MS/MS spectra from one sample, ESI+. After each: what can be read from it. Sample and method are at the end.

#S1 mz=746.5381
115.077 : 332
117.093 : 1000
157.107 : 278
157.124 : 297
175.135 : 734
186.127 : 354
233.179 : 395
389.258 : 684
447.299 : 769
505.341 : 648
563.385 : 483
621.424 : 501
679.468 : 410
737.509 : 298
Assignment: Tentative formulas, best first: C40H76NO11+, score 0.08. Retention time: 566 s.

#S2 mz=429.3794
81.070 : 54 [C6H9+]
95.086 : 98 [C7H11+]
109.103 : 73 [C8H13+]
133.103 : 60 [C10H13+]
135.120 : 54
147.119 : 62 [C11H15+]
149.135 : 56
157.104 : 69 [C12H13+]
159.120 : 101
175.114 : 174 [C12H15O+]
393.357 : 97 [C29H45+ (loss of 2 H2O)]
411.368 : 223 [C29H47O+ (loss of H2O)]
412.372 : 71
429.379 : 1000 [C29H49O2+ (precursor)]
Assignment: Tentatively CCC(CCC(C)C1CCC2C3C(=O)C=C4CC(O)CCC4(C)C3CCC12C)C(C)C or a related isomer (C29H48O2, [M+H]+). Class: Steroids and steroid derivatives. Retention time: 566 s.
Chance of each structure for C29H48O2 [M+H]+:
- CCC(CCC(C)C1CCC2C3C(=O)C=C4CC(O)CCC4(C)C3CCC12C)C(C)C: 24%
- 6alpha-hydroxystigmast-4-en-3-one, CCC(CCC(C)C1CCC2C3CC(O)C4=CC(=O)CCC4(C)C3CCC12C)C(C)C: 10%
- CCC(CCC(C)C1CCC2C3C(C=O)=C4CC(O)CCC4(C)C3CCC12C)C(C)C: 5%
- none of these: 61%

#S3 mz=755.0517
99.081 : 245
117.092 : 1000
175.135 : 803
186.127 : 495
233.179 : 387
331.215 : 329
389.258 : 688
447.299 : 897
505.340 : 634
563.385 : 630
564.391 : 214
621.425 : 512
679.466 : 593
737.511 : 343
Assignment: Unassigned. Retention time: 565 s.

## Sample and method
Organism or sample type: Homo sapiens
Mass spectrometer: maXis
Study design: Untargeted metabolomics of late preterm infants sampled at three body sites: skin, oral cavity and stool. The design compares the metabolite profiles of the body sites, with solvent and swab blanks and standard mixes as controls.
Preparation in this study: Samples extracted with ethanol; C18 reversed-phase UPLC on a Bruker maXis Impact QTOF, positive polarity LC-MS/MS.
Method: C18 RP-UPLC maXis Impact positive mode
Material: feces
Clinical group: healthy late preterm infant
Tags: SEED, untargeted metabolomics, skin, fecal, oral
